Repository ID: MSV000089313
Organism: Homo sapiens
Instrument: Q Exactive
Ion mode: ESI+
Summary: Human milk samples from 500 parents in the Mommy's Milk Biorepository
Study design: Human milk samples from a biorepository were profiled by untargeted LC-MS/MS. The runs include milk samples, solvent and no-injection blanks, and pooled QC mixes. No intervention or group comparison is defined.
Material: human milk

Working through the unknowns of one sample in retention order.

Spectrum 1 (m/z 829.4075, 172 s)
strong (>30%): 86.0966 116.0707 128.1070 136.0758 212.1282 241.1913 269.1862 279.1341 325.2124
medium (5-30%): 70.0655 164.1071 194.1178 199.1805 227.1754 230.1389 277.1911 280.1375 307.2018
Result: Low-mass fragments fit 164.1071 C10H14NO+, 136.0758 C8H10NO+, 128.1070 C7H14NO+, 116.0707 C5H10NO2+, 86.0966 C5H12N+, 70.0655 C4H8N+. No formula scored well. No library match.

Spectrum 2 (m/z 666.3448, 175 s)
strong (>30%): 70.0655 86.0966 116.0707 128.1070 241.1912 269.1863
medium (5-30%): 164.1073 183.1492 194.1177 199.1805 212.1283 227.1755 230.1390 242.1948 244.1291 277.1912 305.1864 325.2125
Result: Candidate ion formulas, none certain: C29H52N3O14+, score 0.86. If right, neutral C29H51N3O14, [M+H]+. Assuming C29H52N3O14+: fragments: 325.2125 C17H29N2O4+, 305.1864 C17H25N2O3+, 277.1912 C16H25N2O2+, 269.1863 C14H25N2O3+, 244.1291 C10H18N3O4+, 241.1912 C13H25N2O2+, 230.1390 C11H20NO4+, 227.1755 C12H23N2O2+, 212.1283 C11H18NO3+, 199.1805 C11H23N2O+, 194.1177 C11H16NO2+, 183.1492 C10H19N2O+, 164.1073 C10H14NO+, 128.1070 C7H14NO+, 116.0707 C5H10NO2+, 86.0966 C5H12N+, 70.0655 C4H8N+. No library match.

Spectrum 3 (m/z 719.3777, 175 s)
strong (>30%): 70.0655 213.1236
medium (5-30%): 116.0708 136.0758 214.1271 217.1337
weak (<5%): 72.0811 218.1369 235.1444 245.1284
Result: Low-mass fragments fit 136.0758 C8H10NO+, 116.0708 C5H10NO2+, 70.0655 C4H8N+. No formula scored well. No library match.

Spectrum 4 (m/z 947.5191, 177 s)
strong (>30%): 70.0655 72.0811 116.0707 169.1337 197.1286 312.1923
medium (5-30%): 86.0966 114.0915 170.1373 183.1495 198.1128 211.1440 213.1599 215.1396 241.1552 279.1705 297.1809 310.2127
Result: Low-mass fragments fit 169.1337 C9H17N2O+, 116.0707 C5H10NO2+, 114.0915 C6H12NO+, 86.0966 C5H12N+, 72.0811 C4H10N+, 70.0655 C4H8N+. No formula scored well. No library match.

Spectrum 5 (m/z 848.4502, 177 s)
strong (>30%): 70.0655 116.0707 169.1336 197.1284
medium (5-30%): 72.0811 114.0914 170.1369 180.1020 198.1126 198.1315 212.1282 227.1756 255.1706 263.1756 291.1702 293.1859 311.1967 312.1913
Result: Low-mass fragments fit 169.1336 C9H17N2O+, 116.0707 C5H10NO2+, 114.0914 C6H12NO+, 72.0811 C4H10N+, 70.0655 C4H8N+. No formula scored well. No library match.

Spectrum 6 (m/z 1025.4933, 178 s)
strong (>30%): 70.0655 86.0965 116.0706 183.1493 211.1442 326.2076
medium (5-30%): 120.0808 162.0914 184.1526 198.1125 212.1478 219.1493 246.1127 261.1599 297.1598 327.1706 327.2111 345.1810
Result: Low-mass fragments fit 120.0808 C8H10N+, 116.0706 C5H10NO2+, 86.0965 C5H12N+, 70.0655 C4H8N+. No formula scored well. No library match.

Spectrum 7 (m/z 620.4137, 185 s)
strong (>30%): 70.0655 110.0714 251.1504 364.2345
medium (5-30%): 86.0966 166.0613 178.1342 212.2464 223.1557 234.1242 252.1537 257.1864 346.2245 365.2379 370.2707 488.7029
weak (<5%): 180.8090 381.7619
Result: Low-mass fragments fit 110.0714 C5H8N3+, 86.0966 C5H12N+, 70.0655 C4H8N+. No formula scored well. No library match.

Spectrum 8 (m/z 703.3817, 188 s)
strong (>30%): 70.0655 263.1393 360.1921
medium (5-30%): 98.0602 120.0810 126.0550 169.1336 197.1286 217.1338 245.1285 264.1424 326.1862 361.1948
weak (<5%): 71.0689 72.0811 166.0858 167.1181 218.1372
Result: Low-mass fragments fit 169.1336 C9H17N2O+, 126.0550 C6H8NO2+, 120.0810 C8H10N+, 98.0602 C5H8NO+, 70.0655 C4H8N+. No formula scored well. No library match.

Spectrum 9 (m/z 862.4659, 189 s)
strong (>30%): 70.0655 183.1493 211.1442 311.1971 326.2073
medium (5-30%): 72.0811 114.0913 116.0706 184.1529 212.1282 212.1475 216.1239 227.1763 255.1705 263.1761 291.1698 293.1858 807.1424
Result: Low-mass fragments fit 116.0706 C5H10NO2+, 114.0913 C6H12NO+, 72.0811 C4H10N+, 70.0655 C4H8N+. No formula scored well. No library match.

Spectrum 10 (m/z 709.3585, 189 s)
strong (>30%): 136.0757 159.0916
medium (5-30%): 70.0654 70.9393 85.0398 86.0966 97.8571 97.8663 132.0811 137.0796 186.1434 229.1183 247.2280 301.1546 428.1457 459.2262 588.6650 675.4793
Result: Low-mass fragments fit 159.0916 C10H11N2+, 136.0757 C8H10NO+, 132.0811 C9H10N+, 86.0966 C5H12N+, 85.0398 C3H5N2O+, 70.0654 C4H8N+. No formula scored well. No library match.

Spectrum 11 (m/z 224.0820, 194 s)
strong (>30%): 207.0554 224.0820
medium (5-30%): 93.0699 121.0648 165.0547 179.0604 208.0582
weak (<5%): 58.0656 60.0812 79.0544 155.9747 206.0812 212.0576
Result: Likely phenazine-1-carboxamide, NC(=O)c1cccc2nc3ccccc3nc12 (C13H9N3O, [M+H]+). Class: Diazanaphthalenes.
Chance of each structure for C13H9N3O [M+H]+: phenazine-1-carboxamide, NC(=O)c1cccc2nc3ccccc3nc12 87% | something else 13%
Peak assignments: 224.0820: precursor | 207.0554: C13H7N2O+ | 179.0604: C12H7N2+

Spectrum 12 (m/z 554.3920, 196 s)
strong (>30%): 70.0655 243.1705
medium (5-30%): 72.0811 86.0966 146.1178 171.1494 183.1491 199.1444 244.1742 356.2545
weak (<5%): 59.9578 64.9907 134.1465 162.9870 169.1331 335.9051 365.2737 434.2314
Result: Tentative composition C28H52N5O6+.
Chance of each structure for C28H51N5O6 [M+H]+: CCC(C)C(NC(=O)C(CCCCN(C)C)NC(C)=O)C(=O)N1CCCC1C(=O)NC(CC(C)C)C(=O)OC (in silico) 13% | CC(C)CC(NC(=O)OC(C)(C)C)C(=O)NC(CC(C)C)C(=O)NC(CC(C)C)C(=O)N1CCCC1C(N)=O 4% | something else 83%
Peak assignments: 356.2545: C18H34N3O4+ | 243.1705: C12H23N2O3+ | 199.1444: C10H19N2O2+ | 183.1491: C10H19N2O+ | 171.1494: C9H19N2O+ | 169.1331: C9H17N2O+ | 146.1178: C7H16NO2+ | 86.0966: C5H12N+ | 72.0811: C4H10N+ | 70.0655: C4H8N+

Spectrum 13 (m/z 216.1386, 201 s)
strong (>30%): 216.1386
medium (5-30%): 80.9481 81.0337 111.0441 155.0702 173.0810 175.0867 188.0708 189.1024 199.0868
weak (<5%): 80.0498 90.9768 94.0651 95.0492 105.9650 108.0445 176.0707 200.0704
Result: Low-mass fragments fit 108.0445 C6H6NO+, 95.0492 C6H7O+, 94.0651 C6H8N+, 81.0337 C5H5O+, 80.0498 C5H6N+. No formula scored well. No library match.

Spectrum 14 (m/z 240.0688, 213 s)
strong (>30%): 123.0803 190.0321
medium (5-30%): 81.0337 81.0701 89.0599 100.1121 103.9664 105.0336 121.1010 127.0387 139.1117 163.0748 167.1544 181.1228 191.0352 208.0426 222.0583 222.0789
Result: Tentative composition C11H14NO3S+. This spectrum alone may not be enough to confirm it.
Peak assignments: 222.0583: C11H12NO2S+ | 208.0426: C10H10NO2S+ | 190.0321: C10H8NOS+ | 163.0748: C10H11O2+ | 127.0387: C6H7O3+ | 123.0803: C8H11O+ | 121.1010: C9H13+ | 105.0336: C7H5O+ | 81.0701: C6H9+ | 81.0337: C5H5O+

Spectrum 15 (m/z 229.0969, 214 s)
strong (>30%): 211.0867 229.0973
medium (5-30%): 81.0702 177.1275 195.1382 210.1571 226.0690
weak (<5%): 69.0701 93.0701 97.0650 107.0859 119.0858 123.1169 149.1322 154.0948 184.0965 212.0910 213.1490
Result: Neutral losses: H2O to 211.0867. Low-mass fragments fit 149.1322 C11H17+, 123.1169 C9H15+, 119.0858 C9H11+, 107.0859 C8H11+, 97.0650 C6H9O+, 93.0701 C7H9+, 81.0702 C6H9+, 69.0701 C5H9+. No formula scored well. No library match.

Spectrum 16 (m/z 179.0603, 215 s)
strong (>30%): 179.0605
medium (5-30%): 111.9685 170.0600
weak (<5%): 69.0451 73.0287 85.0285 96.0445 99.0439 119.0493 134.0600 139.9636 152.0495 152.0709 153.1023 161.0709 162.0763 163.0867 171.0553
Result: The ion is C12H7N2+. Possibly formed in the source.

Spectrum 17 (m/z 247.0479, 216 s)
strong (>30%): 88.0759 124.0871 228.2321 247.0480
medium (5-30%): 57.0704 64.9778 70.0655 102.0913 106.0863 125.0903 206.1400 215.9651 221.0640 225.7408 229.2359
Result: The ion is C13H8N2NaO2+. This ion alone may not settle the call.

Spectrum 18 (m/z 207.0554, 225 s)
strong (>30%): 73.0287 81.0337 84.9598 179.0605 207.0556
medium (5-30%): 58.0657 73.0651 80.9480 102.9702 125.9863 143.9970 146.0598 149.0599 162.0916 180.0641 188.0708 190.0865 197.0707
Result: The ion is C13H7N2O+. A better scan would help confirm this.

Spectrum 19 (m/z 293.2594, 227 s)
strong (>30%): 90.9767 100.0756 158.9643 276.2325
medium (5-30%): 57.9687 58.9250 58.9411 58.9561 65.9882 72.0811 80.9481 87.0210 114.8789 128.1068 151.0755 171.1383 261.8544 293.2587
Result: Neutral losses: NH3 to 276.2325. Low-mass fragments fit 128.1068 C7H14NO+, 100.0756 C5H10NO+, 72.0811 C4H10N+. No formula scored well. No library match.

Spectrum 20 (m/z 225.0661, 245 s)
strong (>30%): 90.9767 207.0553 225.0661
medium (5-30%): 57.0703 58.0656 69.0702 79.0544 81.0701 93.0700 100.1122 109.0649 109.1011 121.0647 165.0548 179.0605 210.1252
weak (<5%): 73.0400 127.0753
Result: The ion is C13H9N2O2+.

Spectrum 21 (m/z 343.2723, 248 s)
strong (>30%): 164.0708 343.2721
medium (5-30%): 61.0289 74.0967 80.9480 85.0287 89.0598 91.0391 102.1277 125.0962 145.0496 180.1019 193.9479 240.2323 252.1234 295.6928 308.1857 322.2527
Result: Low-mass fragments fit 125.0962 C8H13O+, 102.1277 C6H16N+, 91.0391 C3H7O3+, 89.0598 C4H9O2+, 85.0287 C4H5O2+, 74.0967 C4H12N+, 61.0289 C2H5O2+. No formula scored well. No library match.

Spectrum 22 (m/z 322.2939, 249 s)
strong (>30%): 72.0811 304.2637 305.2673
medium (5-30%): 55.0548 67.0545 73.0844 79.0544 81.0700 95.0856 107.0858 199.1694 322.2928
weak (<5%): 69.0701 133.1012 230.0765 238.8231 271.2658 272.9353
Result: Neutral losses: NH3 to 305.2673. Low-mass fragments fit 107.0858 C8H11+, 95.0856 C7H11+, 81.0700 C6H9+, 79.0544 C6H7+, 72.0811 C4H10N+, 67.0545 C5H7+. No formula scored well. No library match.

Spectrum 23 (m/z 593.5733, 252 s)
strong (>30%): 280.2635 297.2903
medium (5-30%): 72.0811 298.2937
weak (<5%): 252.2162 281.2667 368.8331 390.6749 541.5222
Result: The ion at 297.2903 would be the monomer if this is a proton-bound dimer. Low-mass fragments fit 72.0811 C4H10N+. Candidate ion formulas, none certain: C36H73N4O2+, score 0.30. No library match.

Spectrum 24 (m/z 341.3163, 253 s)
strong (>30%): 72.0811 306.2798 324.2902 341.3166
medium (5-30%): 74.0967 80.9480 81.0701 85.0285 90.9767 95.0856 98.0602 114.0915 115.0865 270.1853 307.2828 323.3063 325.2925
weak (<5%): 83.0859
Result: A weak lead: FA 16:1;O amide of putrescine, C20H40N2O2, [M+H]+.
Peak assignments: 341.3166: precursor | 324.2902: C20H38NO2+ | 323.3063: C20H39N2O+ | 306.2798: C20H36NO+ | 115.0865: C5H11N2O+ | 114.0915: C6H12NO+ | 98.0602: C5H8NO+ | 95.0856: C7H11+ | 85.0285: C4H5O2+ | 83.0859: C6H11+ | 81.0701: C6H9+ | 74.0967: C4H12N+ | 72.0811: C4H10N+

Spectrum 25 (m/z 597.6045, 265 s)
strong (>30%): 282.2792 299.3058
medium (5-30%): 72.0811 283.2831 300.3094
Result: Tentative composition C36H77N4O2+. This ion alone may not settle the call.
Peak assignments: 299.3058: C18H39N2O+ | 282.2792: C18H36NO+ | 72.0811: C4H10N+
